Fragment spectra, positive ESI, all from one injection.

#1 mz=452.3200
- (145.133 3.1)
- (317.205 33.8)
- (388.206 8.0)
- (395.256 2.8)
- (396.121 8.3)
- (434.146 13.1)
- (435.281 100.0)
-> Composition C22H46NO8+; not identified further. A better scan would help confirm this. Elutes at 303 s.

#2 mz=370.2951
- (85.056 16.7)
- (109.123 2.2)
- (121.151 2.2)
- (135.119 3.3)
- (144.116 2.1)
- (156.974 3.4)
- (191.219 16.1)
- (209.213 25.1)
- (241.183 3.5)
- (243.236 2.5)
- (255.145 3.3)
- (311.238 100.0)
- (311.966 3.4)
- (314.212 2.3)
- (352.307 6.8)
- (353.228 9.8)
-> Best ion formula, uncertain: C21H40NO4+. A better scan would help confirm this. Much of the strong signal is not assigned to this ion. Elutes at 306 s.

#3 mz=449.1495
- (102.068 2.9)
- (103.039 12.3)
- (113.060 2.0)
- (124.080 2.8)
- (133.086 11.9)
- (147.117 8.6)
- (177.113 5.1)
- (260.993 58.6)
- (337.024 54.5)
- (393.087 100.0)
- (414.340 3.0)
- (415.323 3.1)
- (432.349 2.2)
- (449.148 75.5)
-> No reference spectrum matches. Ranked ion formulas (unconfirmed): C20H25N4O6S+ (score 0.32, explains 86%). Mass differences fit C4H8 to 393.087. Low-mass fragments fit 147.117 C11H15+, 133.086 C6H13O3+, 103.039 C4H7O3+. Elutes at 309 s.

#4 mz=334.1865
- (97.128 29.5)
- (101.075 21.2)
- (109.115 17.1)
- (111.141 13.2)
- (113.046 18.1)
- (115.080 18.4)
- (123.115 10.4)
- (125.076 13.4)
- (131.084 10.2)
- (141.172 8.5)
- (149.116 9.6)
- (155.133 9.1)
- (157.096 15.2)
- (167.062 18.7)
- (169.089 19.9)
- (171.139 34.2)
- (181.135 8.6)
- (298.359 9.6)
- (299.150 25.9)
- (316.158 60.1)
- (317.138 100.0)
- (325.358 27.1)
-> Composition C15H28NO7+; not identified further. A better scan would help confirm this. Much of the strong signal is not assigned to this ion. Elutes at 310 s.

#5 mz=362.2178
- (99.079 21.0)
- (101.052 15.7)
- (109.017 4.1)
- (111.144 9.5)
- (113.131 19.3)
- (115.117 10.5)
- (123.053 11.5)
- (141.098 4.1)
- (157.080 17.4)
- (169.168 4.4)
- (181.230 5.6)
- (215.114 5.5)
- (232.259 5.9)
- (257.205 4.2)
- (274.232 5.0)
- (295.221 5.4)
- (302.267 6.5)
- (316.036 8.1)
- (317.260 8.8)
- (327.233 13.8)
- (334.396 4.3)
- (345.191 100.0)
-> Likely formula C17H28O7 ([M+NH4]+, ion C17H32NO7+). A better scan would help confirm this. (p = 0.75). Elutes at 310 s.
Fragment ions: 345.191: C17H29O7+ (NH3 lost)

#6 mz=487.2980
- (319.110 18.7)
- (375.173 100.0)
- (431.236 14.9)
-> Tentatively CC(C)(C)c1cc2c(c(C(C)(C)C)c1)OP(=O)(O)Oc1c(cc(C(C)(C)C)cc1C(C)(C)C)C2 (C29H43O4P, [M+H]+). Class: Organic phosphoric acids and derivatives. (p = 0.54). Elutes at 311 s.
Structure candidates for C29H43O4P [M+H]+, most likely first: 0.54 CC(C)(C)c1cc2c(c(C(C)(C)C)c1)OP(=O)(O)Oc1c(cc(C(C)(C)C)cc1C(C)(C)C)C2; 0.04 CC(C)(C)c1ccc2c(C(C)(C)C)c1Cc1c(C(C)(C)C)ccc(c1C(C)(C)C)OP(=O)(O)O2; 0.04 COP1(=O)Oc2c(cc(C(C)(C)C)cc2C(C)(C)C)-c2cc(C(C)(C)C)cc(C(C)(C)C)c2O1; 0.04 CC(C)(C)c1cc2c(c(C(C)(C)C)c1)Cc1c(cc(C(C)(C)C)cc1C(C)(C)C)OP(=O)(O)O2; 0.34 not listed
Fragment ions: 431.236: C25H36O4P+ (C4H8 lost); 375.173: C21H28O4P+ (C8H16 lost); 319.110: C17H20O4P+ (C12H24 lost)

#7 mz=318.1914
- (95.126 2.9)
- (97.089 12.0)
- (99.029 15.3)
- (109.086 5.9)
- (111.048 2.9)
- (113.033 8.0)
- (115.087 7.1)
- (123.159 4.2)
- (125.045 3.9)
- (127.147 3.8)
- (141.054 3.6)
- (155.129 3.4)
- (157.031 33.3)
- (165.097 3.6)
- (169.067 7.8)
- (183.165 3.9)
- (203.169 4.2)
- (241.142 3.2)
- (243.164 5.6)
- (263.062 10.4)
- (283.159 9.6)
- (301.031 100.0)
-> Composition C15H28NO6+; not identified further. A better scan would help confirm this. Much of the strong signal is not assigned to this ion. Elutes at 313 s.

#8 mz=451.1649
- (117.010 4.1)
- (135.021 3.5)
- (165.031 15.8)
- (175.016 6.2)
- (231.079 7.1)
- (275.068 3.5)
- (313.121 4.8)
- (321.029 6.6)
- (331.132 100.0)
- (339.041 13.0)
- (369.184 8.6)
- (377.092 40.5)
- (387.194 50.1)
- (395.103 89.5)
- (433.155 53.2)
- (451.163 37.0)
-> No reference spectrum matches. Ranked ion formulas (unconfirmed): C19H33O8P2+ (score 0.63, explains 98%). Top candidate: [M+H]+ of C19H32O8P2. If C19H33O8P2+: fragments: 433.155 C19H31O7P2+, 395.103 C15H25O8P2+, 377.092 C15H23O7P2+, 369.184 C19H30O5P+, 339.041 C11H17O8P2+, 321.029 C11H15O7P2+, 313.121 C15H22O5P+, 231.079 C10H16O4P+, 175.016 C6H8O4P+, 165.031 C5H10O4P+. Mass differences fit H2O to 433.155, C4H8 to 395.103. Elutes at 313 s.

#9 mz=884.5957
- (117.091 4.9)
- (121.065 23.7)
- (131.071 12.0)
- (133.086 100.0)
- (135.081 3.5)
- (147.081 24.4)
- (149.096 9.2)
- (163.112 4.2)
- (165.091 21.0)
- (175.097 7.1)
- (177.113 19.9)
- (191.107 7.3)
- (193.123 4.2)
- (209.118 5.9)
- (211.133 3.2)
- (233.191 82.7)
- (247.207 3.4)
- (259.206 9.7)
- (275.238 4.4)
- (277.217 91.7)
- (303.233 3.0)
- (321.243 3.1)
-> Likely formula C44H82O16 ([M+NH4]+, ion C44H86NO16+). (p = 0.72). Elutes at 321 s.
Structure candidates for C44H82O16 [M+NH4]+, most likely first: 0.42 CC(C)(C)CC(C)(C)c1ccc(OCCOCCOCCOCCOCCOCCOCCOCCOCCOCCOCCOCCOCCOCCOCCO)cc1; 0.12 CCCCCCCCc1ccc(OCCOCCOCCOCCOCCOCCOCCOCCOCCOCCOCCOCCOCCOCCOCCO)cc1; 0.46 not listed
Fragment ions: 277.217: C18H29O2+; 275.238: C19H31O+; 259.206: C18H27O+; 233.191: C16H25O+; 209.118: C12H17O3+; 193.123: C12H17O2+; 191.107: C12H15O2+; 177.113: C8H17O4+; 175.097: C8H15O4+; 165.091: C10H13O2+; 163.112: C11H15O+; 149.096: C10H13O+; 147.081: C10H11O+; 133.086: C6H13O3+; 131.071: C6H11O3+; 121.065: C8H9O+; 117.091: C6H13O2+

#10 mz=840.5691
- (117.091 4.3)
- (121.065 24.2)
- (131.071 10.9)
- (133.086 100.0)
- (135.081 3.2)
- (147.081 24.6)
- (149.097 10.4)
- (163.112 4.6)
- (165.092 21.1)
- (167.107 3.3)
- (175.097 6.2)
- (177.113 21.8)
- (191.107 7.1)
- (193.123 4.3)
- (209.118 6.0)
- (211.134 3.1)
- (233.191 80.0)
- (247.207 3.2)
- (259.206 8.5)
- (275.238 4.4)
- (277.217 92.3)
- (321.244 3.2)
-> Likely formula C42H78O15 ([M+NH4]+, ion C42H82NO15+). (p = 0.90). Elutes at 324 s.
Structure candidates for C42H78O15 [M+NH4]+, most likely first: 0.45 Triton X-100.14, CC(C)(C)CC(C)(C)c1ccc(OCCOCCOCCOCCOCCOCCOCCOCCOCCOCCOCCOCCOCCOCCO)cc1; 0.15 CCCCCCCCc1ccc(OCCOCCOCCOCCOCCOCCOCCOCCOCCOCCOCCOCCOCCOCCO)cc1; 0.40 not listed
Fragment ions: 277.217: C18H29O2+; 275.238: C19H31O+; 259.206: C18H27O+; 233.191: C16H25O+; 209.118: C12H17O3+; 193.123: C12H17O2+; 191.107: C12H15O2+; 177.113: C8H17O4+; 175.097: C8H15O4+; 165.092: C10H13O2+; 163.112: C11H15O+; 149.097: C10H13O+; 147.081: C10H11O+; 133.086: C6H13O3+; 131.071: C6H11O3+; 121.065: C8H9O+; 117.091: C6H13O2+

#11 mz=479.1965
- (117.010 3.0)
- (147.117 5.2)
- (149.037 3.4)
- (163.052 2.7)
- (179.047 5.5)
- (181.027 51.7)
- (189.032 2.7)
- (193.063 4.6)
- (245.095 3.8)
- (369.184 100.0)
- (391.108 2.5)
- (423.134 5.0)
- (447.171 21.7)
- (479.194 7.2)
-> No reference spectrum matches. Ranked ion formulas (unconfirmed): C21H37O8P2+ (score 0.20, explains 100%). Mass differences fit CH4O to 447.171. Low-mass fragments fit 147.117 C11H15+. Elutes at 327 s.

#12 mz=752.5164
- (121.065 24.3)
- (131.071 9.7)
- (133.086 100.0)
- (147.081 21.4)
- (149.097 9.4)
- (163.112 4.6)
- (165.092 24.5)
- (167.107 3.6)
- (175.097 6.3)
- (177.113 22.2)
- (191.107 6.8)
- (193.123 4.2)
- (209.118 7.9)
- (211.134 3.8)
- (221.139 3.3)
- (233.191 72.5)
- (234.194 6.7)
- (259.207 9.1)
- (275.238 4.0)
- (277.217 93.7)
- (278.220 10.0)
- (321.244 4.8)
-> [M+NH4]+ of C38H70O13; a weak lead is CCCCCCCCc1ccc(OCCOCCOCCOCCOCCOCCOCCOCCOCCOCCOCCOCCO)cc1 or something close to it. (p = 0.51). Elutes at 330 s.
Structure candidates for C38H70O13 [M+NH4]+, most likely first: 0.23 CCCCCCCCc1ccc(OCCOCCOCCOCCOCCOCCOCCOCCOCCOCCOCCOCCO)cc1; 0.23 CC(C)(C)CC(C)(C)c1ccc(OCCOCCOCCOCCOCCOCCOCCOCCOCCOCCOCCOCCO)cc1; 0.54 not listed
Fragment ions: 321.244: C20H33O3+; 277.217: C18H29O2+; 275.238: C19H31O+; 259.207: C18H27O+; 233.191: C16H25O+; 209.118: C12H17O3+; 193.123: C12H17O2+; 191.107: C12H15O2+; 177.113: C8H17O4+; 175.097: C8H15O4+; 165.092: C10H13O2+; 163.112: C11H15O+; 149.097: C10H13O+; 147.081: C10H11O+; 133.086: C6H13O3+; 131.071: C6H11O3+; 121.065: C8H9O+

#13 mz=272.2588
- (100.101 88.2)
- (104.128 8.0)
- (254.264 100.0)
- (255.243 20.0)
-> Composition C16H34NO2+; not identified further. A better scan would help confirm this. Much of the strong signal is not assigned to this ion. Elutes at 332 s.

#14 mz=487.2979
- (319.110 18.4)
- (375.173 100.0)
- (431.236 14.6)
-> Tentatively CC(C)(C)c1cc2c(c(C(C)(C)C)c1)OP(=O)(O)Oc1c(cc(C(C)(C)C)cc1C(C)(C)C)C2 (C29H43O4P, [M+H]+). (p = 0.54). Elutes at 332 s.
Structure candidates for C29H43O4P [M+H]+, most likely first: 0.54 CC(C)(C)c1cc2c(c(C(C)(C)C)c1)OP(=O)(O)Oc1c(cc(C(C)(C)C)cc1C(C)(C)C)C2; 0.04 CC(C)(C)c1ccc2c(C(C)(C)C)c1Cc1c(C(C)(C)C)ccc(c1C(C)(C)C)OP(=O)(O)O2; 0.04 COP1(=O)Oc2c(cc(C(C)(C)C)cc2C(C)(C)C)-c2cc(C(C)(C)C)cc(C(C)(C)C)c2O1; 0.04 CC(C)(C)c1cc2c(c(C(C)(C)C)c1)Cc1c(cc(C(C)(C)C)cc1C(C)(C)C)OP(=O)(O)O2; 0.34 not listed
Fragment ions: 431.236: C25H36O4P+ (C4H8 lost); 375.173: C21H28O4P+ (C8H16 lost); 319.110: C17H20O4P+ (C12H24 lost)

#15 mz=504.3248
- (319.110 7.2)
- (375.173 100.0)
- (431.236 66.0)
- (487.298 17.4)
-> Best ion formula, uncertain: C29H47NO4P+. (p = 0.59). Elutes at 332 s.
Structure candidates for C29H43O4P [M+NH4]+, most likely first: 0.47 CC(C)(C)c1cc2c(c(C(C)(C)C)c1)OP(=O)(O)Oc1c(cc(C(C)(C)C)cc1C(C)(C)C)C2; 0.53 not listed
Fragment ions: 487.298: C29H44O4P+ (NH3 lost); 431.236: C25H36O4P+ (C4H11N lost); 375.173: C21H28O4P+ (C8H19N lost); 319.110: C17H20O4P+ (C12H27N lost)

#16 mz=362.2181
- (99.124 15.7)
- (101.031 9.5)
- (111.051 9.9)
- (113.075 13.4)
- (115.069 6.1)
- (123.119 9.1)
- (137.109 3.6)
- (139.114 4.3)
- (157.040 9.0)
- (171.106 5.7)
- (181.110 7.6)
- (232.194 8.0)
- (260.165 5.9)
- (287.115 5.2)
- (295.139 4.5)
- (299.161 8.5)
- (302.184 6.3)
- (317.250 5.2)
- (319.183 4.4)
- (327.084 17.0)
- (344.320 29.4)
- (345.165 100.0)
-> Composition C17H32NO7+; not identified further. A better scan would help confirm this. Much of the strong signal is not assigned to this ion. Elutes at 338 s.

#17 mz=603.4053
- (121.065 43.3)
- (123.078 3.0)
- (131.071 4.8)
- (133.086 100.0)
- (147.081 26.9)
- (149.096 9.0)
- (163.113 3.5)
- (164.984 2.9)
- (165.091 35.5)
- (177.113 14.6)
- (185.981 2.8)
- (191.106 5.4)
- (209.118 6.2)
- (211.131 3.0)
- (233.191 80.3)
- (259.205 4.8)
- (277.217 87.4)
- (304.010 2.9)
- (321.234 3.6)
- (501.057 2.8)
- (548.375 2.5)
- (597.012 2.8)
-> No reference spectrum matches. No formula scored well. Low-mass fragments fit 149.096 C10H13O+, 133.086 C6H13O3+, 121.065 C8H9O+. Commonly read as 133.086 (polyethylene glycol unit), though other structures fit. Elutes at 345 s.

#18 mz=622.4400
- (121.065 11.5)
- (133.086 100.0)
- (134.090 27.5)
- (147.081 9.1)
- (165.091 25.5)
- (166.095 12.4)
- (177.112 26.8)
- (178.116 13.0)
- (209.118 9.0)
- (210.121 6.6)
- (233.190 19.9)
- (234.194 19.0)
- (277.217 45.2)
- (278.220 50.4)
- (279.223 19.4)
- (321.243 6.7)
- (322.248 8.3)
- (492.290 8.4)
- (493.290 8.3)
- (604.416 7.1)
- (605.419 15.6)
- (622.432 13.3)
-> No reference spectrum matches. No formula scored well. Low-mass fragments fit 133.086 C6H13O3+, 121.065 C8H9O+. Commonly read as 133.086 (polyethylene glycol unit), though other structures fit. Elutes at 347 s.

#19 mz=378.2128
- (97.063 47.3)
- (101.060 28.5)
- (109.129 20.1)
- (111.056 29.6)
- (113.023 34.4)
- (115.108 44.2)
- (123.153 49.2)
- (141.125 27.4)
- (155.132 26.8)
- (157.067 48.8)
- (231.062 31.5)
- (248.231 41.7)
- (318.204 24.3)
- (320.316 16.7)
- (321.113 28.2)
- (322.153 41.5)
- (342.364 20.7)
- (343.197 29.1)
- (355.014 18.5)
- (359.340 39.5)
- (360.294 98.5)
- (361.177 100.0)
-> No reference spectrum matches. No formula scored well. Low-mass fragments fit 113.023 C5H5O3+, 111.056 C5H7N2O+, 101.060 C5H9O2+. Elutes at 348 s.

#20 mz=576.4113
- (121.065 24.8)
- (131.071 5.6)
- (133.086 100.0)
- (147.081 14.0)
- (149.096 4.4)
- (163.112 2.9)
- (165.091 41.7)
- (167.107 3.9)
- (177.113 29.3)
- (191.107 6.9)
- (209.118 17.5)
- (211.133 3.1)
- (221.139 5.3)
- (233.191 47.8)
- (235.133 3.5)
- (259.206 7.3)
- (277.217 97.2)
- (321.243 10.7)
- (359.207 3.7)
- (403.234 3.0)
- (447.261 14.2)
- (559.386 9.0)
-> Tentatively Anapoe-X-114, CC(C)(C)CC(C)(C)c1ccc(OCCOCCOCCOCCOCCOCCOCCOCCO)cc1 (C30H54O9, [M+NH4]+). Class: Benzene and substituted derivatives. (p = 0.61). Elutes at 350 s.
Structure candidates for C30H54O9 [M+NH4]+, most likely first: 0.61 Anapoe-X-114, CC(C)(C)CC(C)(C)c1ccc(OCCOCCOCCOCCOCCOCCOCCOCCO)cc1; 0.39 not listed
Fragment ions: 559.386: C30H55O9+ (NH3 lost); 447.261: C22H39O9+ (C8H19N lost); 277.217: C18H29O2+; 259.206: C18H27O+; 233.191: C16H25O+; 221.139: C10H21O5+; 209.118: C12H17O3+; 191.107: C12H15O2+; 177.113: C8H17O4+; 165.091: C10H13O2+; 149.096: C10H13O+; 147.081: C10H11O+; 133.086: C6H13O3+; 131.071: C6H11O3+; 121.065: C8H9O+

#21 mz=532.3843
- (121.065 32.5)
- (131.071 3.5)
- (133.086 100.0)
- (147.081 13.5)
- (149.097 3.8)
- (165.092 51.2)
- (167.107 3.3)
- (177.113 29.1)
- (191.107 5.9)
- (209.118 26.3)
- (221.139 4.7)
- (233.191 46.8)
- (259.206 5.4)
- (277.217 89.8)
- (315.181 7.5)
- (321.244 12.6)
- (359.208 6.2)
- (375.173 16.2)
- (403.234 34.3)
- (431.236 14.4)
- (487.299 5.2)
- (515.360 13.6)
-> Likely CC(C)(C)CC(C)(C)c1ccc(OCCOCCOCCOCCOCCOCCOCCO)cc1 (C28H50O8, [M+NH4]+). Class: Benzene and substituted derivatives. (p = 0.73). Elutes at 355 s.
Structure candidates for C28H50O8 [M+NH4]+, most likely first: 0.73 CC(C)(C)CC(C)(C)c1ccc(OCCOCCOCCOCCOCCOCCOCCO)cc1; 0.27 not listed
Fragment ions: 515.360: C28H51O8+ (NH3 lost); 403.234: C20H35O8+ (C8H19N lost); 359.208: C18H31O7+ (C10H23NO lost); 315.181: C16H27O6+; 277.217: C18H29O2+; 259.206: C18H27O+; 233.191: C16H25O+; 209.118: C12H17O3+; 191.107: C12H15O2+; 165.092: C10H13O2+; 147.081: C10H11O+; 121.065: C8H9O+

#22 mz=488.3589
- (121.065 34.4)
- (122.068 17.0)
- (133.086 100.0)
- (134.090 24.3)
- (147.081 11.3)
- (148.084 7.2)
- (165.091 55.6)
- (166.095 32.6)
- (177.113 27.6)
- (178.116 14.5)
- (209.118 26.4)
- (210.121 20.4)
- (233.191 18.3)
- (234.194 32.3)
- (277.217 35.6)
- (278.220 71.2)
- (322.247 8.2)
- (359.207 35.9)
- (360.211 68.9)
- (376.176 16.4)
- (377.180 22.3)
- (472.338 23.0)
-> Tentatively CC(C)(C)CC(C)(C)c1ccc(OCCOCCOCCOCCOCCOCCO)cc1 (C26H46O7, [M+NH4]+). Elutes at 364 s.

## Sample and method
Acquired on: LTQ Velos ETD
Study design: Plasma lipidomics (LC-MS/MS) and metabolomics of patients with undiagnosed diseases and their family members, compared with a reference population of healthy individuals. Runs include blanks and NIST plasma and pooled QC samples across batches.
Method: LC-MS/MS lipidomics, positive mode
Run type: pooled QC
Data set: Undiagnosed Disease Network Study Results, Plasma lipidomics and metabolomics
